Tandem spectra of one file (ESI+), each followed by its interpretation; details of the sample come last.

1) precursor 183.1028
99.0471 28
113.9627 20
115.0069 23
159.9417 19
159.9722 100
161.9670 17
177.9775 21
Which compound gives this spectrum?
Ion formula probably C10H15O3+. A better scan would help confirm this. Much of the strong signal is not assigned to this ion. RT = 162 s

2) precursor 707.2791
107.0826 5
159.1147 4
162.0202 6
180.9908 6
207.1234 4 C9H19O5+
217.1276 5
219.1421 5
221.0671 4 C8H13O7+
263.1509 7 C12H23O6+
337.0993 8
339.1380 4
346.9476 5
365.0688 12 C20H13O7+
365.1368 100
366.1158 14
366.1430 13
367.1097 7
368.9944 4
408.0398 5
411.0642 5
411.1326 4
673.1688 5
What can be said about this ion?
Ion formula probably C40H44NaO10+. This ion alone may not settle the call. (p = 0.59). RT = 219 s

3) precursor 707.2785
183.1215 7
332.2099 6
337.1085 14
363.9510 7
365.1370 100
366.0748 6
366.1448 11
367.1528 11
373.3121 5
391.0725 6
408.0620 4
409.0322 4
410.0089 5
411.0540 4
428.0914 5
441.0091 4
451.1317 6 C23H24NaO8+
471.2697 5
549.2730 5
657.3631 5
704.3110 5
705.1528 4
Annotation?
[2M+Na]+ of C20H22O5; best candidate, uncertain: Di(propylene glycol) dibenzoate, CC(COCC(C)OC(=O)c1ccccc1)OC(=O)c1ccccc1. This ion alone may not settle the call. (p = 0.55). RT = 244 s

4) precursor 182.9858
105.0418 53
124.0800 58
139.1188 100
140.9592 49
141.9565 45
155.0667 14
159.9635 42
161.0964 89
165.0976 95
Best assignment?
Likely inorganic or metal-containing ion. A better scan would help confirm this. (p = 0.75). RT = 239 s

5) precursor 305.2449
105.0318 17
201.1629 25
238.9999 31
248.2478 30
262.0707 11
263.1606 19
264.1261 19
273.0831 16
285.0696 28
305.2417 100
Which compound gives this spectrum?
Composition C18H34NaO2+; not identified further. This ion alone may not settle the call. RT = 58 s

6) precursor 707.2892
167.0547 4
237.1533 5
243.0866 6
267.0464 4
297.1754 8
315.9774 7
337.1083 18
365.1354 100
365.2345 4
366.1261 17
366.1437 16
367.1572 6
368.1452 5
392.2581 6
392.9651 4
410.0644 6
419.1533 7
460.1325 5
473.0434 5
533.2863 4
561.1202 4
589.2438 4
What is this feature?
No annotation. RT = 341 s

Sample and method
Instrument: maXis
Sample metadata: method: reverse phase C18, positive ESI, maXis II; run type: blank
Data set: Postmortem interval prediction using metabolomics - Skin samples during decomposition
